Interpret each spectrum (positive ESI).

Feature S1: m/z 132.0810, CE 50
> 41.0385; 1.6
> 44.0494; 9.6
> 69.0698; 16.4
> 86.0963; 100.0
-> Best ion formula, uncertain: C9H10N+. Much of the strong signal is not assigned to this ion. The spectrum may be mixed. Elutes at 5.5 min.

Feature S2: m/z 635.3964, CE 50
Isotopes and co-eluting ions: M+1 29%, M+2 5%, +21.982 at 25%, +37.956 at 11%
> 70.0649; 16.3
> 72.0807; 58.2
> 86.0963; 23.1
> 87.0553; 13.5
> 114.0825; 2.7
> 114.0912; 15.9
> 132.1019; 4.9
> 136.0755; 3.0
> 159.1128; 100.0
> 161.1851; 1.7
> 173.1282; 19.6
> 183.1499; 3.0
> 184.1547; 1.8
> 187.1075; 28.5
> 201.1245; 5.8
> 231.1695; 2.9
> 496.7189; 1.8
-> Ion C28H55N6O10+, likely [2M+H]+ of C14H27N3O5; structure open. Another ion of the same compound would help confirm this. Elutes at 5.5 min.
Peak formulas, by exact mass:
  70.0649: C4H8N+
  72.0807: C4H10N+
  86.0963: C5H12N+
  87.0553: C3H7N2O+
  114.0912: C6H12NO+
  132.1019: C6H14NO2+
  159.1128: C7H15N2O2+
  173.1282: C8H17N2O2+
  187.1075: C8H15N2O3+

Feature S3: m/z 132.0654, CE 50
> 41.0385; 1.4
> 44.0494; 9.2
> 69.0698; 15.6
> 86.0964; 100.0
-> Best ion formula, uncertain: C5H10NO3+. Much of the strong signal is not assigned to this ion. The spectrum may be mixed. Elutes at 5.5 min.

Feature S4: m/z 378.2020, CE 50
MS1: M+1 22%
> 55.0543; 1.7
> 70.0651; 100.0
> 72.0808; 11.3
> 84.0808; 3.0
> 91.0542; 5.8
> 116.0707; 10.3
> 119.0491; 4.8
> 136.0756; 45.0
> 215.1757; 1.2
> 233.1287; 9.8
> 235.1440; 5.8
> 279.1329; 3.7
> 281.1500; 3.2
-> [M+H]+ of C19H27N3O5; a weak lead is Pro-Tyr-Val, CC(C)C(NC(=O)C(Cc1ccc(O)cc1)NC(=O)C1CCCN1)C(=O)O or something close to it. Elutes at 5.5 min.
Peak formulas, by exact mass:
  70.0651: C4H8N+
  72.0808: C4H10N+
  91.0542: C7H7+
  116.0707: C5H10NO2+
  119.0491: C8H7O+
  136.0756: C8H10NO+
  233.1287: C13H17N2O2+
  235.1440: C13H19N2O2+
Ranked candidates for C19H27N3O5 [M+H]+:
  Pro-Tyr-Val, CC(C)C(NC(=O)C(Cc1ccc(O)cc1)NC(=O)C1CCCN1)C(=O)O 0.20
  Val-Tyr-Pro, CC(C)C(N)C(=O)NC(Cc1ccc(O)cc1)C(=O)N1CCCC1C(=O)O 0.07
  Tyr-Val-Pro, CC(C)C(NC(=O)C(N)Cc1ccc(O)cc1)C(=O)N1CCCC1C(=O)O 0.06
  not listed 0.67

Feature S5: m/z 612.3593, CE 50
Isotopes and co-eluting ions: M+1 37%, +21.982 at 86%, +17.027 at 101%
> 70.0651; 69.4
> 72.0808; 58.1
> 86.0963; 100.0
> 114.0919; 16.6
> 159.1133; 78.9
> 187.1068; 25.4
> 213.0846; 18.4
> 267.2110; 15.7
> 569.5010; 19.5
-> Small ions: 86.0963 C5H12N+, 72.0808 C4H10N+, 70.0651 C4H8N+. Often a marker: 86.0963 (leucine or isoleucine immonium), 70.0651 (proline immonium); isomers are possible. No formula scored well. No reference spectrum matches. Elutes at 5.5 min.

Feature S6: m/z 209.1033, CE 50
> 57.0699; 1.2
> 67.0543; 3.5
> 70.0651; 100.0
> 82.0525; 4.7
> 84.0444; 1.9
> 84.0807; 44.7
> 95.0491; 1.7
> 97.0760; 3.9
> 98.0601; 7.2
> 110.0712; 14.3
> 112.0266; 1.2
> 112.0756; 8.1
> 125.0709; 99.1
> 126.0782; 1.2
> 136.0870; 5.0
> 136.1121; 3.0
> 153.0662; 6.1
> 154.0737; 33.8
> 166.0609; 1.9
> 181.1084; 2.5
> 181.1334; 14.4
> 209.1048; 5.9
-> Best ion formula, uncertain: C9H13N4O2+. The spectrum may be mixed. Elutes at 5.5 min.
Peak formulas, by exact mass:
  70.0651: C4H8N+
  84.0807: C5H10N+
  98.0601: C5H8NO+
  110.0712: C5H8N3+ loss of C4H5NO2
  112.0756: C6H10NO+ loss of C3H3N3O
  125.0709: C6H9N2O+ loss of C3H4N2O
  136.0870: C7H10N3+ loss of C2H3NO2
  153.0662: C7H9N2O2+ loss of C2H4N2
  154.0737: C7H10N2O2+•
  209.1048: C9H13N4O2+ (precursor)

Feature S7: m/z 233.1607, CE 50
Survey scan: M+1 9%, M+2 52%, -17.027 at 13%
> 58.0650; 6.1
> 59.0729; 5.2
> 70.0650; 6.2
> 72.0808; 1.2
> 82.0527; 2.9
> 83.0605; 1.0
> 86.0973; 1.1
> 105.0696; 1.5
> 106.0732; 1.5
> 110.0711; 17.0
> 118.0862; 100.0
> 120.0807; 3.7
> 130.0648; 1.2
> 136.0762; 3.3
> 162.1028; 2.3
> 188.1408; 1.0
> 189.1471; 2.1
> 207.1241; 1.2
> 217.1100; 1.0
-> The ion is C9H21N4O3+. A better scan would help confirm this. Elutes at 5.5 min.
Peak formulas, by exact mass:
  58.0650: C3H8N+
  70.0650: C4H8N+
  110.0711: C5H8N3+
  118.0862: C5H12NO2+

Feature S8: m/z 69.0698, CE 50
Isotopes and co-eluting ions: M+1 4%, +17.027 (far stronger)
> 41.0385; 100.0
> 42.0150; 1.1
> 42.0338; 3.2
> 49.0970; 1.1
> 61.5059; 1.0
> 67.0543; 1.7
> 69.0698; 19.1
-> The ion is C5H9+. Elutes at 5.5 min.
Peak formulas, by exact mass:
  41.0385: C3H5+ loss of C2H4
  69.0698: C5H9+ (precursor)
Ranked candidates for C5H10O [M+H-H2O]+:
  2-methyl-3-buten-2-ol, C=CC(C)(C)O 0.16
  1-methylcyclobutan-1-ol, CC1(O)CCC1 0.03
  not listed 0.81

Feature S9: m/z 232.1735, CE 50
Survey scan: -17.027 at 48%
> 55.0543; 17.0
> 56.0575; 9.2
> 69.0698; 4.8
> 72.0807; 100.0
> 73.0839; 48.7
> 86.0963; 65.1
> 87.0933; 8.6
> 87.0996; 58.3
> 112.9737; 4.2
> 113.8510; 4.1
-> [M+H]+ of C11H22N2O3; a weak lead is ValylIsoleucine, CCC(C)C(NC(=O)C(N)C(C)C)C(=O)O or something close to it. The selected precursor is its M+1 isotope peak. Elutes at 5.5 min.

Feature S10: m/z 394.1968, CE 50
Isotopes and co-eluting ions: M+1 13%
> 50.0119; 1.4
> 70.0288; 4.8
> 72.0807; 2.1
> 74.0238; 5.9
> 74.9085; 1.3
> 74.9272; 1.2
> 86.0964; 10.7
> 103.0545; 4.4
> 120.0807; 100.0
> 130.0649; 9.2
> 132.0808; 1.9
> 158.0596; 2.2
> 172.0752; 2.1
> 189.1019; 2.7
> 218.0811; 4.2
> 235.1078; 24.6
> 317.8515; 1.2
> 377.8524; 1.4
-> Ion C19H28N3O6+, likely [M+H]+ of C19H27N3O6; structure open. Elutes at 5.5 min.
Peak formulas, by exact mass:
  70.0288: C3H4NO+
  74.0238: C2H4NO2+
  86.0964: C5H12N+
  103.0545: C8H7+
  120.0807: C8H10N+
  130.0649: C9H8N+
  218.0811: C12H12NO3+
  235.1078: C12H15N2O3+
Ranked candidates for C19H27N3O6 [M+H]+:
  Asp-Phe-Leu, CC(C)CC(NC(=O)C(Cc1ccccc1)NC(=O)C(N)CC(=O)O)C(=O)O 0.30
  Asp-Phe-Ile, CCC(C)C(NC(=O)C(Cc1ccccc1)NC(=O)C(N)CC(=O)O)C(=O)O 0.18
  not listed 0.52

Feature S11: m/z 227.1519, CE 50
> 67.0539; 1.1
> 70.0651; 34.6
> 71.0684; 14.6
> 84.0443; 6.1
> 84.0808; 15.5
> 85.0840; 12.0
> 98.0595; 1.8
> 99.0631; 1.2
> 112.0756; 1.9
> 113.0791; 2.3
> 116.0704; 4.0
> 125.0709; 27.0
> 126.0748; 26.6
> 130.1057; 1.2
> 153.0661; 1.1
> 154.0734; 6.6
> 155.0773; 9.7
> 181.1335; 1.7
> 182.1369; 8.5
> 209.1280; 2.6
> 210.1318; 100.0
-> Small ions: 125.0709 C6H9N2O+, 84.0808 C5H10N+, 84.0443 C4H6NO+, 70.0651 C4H8N+. Often a marker: 84.0808 (lysine or pipecolate immonium), 70.0651 (proline immonium); isomers are possible. No formula scored well. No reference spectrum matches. The spectrum may be mixed. Elutes at 5.6 min.

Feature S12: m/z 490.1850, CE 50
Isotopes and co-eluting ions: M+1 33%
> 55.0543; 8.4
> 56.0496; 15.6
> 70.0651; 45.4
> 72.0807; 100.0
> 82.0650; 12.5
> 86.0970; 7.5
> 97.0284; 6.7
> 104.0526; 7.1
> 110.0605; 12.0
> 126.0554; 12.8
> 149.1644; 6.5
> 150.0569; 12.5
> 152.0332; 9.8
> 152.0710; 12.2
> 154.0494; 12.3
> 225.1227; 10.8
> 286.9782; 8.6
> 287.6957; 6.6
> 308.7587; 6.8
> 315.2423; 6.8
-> Small ions: 154.0494 C7H8NO3+, 97.0284 C5H5O2+, 82.0650 C5H8N+, 72.0807 C4H10N+, 70.0651 C4H8N+, 56.0496 C3H6N+, 55.0543 C4H7+. Often a marker: 70.0651 (proline immonium); isomers are possible. No formula scored well. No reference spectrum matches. Elutes at 5.6 min.

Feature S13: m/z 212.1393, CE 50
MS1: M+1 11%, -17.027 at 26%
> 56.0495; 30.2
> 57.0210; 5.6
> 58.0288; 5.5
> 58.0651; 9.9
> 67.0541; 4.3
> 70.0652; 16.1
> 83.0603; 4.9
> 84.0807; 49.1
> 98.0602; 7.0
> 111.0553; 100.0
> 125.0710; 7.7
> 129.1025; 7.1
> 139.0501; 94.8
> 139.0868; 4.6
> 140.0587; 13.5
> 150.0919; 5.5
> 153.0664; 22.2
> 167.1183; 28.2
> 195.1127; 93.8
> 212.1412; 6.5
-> Ion C10H18N3O2+, likely [M+H]+ of C10H17N3O2; structure open. Elutes at 5.6 min.
Peak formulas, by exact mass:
  56.0495: C3H6N+
  58.0288: C2H4NO+
  58.0651: C3H8N+
  67.0541: C5H7+
  70.0652: C4H8N+
  83.0603: C4H7N2+
  84.0807: C5H10N+
  98.0602: C5H8NO+
  111.0553: C5H7N2O+
  125.0710: C6H9N2O+ loss of C4H9NO
  129.1025: C6H13N2O+ loss of C4H5NO
  139.0501: C6H7N2O2+ loss of C4H11N
  139.0868: C7H11N2O+ loss of C3H7NO
  140.0587: C6H8N2O2+•
  150.0919: C9H12NO+ loss of CH6N2O
  153.0664: C7H9N2O2+ loss of C3H9N
  167.1183: C9H15N2O+ loss of CH3NO
  195.1127: C10H15N2O2+ loss of NH3
  212.1412: C10H18N3O2+ (precursor)

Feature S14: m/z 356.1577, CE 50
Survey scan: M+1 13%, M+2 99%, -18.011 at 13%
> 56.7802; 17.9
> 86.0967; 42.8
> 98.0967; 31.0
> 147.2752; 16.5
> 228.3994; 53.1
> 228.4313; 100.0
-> The ion is C14H27KN3O5+. Another ion of the same compound would help confirm this. Much of the strong signal is not assigned to this ion. Elutes at 5.6 min.

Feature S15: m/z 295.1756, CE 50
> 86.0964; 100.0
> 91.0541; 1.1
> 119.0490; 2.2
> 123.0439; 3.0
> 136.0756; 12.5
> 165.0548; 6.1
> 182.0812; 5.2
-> Small ions: 136.0756 C8H10NO+, 86.0964 C5H12N+. Often a marker: 86.0964 (leucine or isoleucine immonium); isomers are possible. Formula candidates: C14H23N4O3+, score 0.19. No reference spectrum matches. The spectrum may be mixed. Elutes at 5.6 min.

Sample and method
Organism: Escherichia coli
MS platform: Thermo Orbitrap Exploris 240
Material: culture supernatant
Dose: 4x MIC
Strain: clinical isolate
Time: 2 h
Data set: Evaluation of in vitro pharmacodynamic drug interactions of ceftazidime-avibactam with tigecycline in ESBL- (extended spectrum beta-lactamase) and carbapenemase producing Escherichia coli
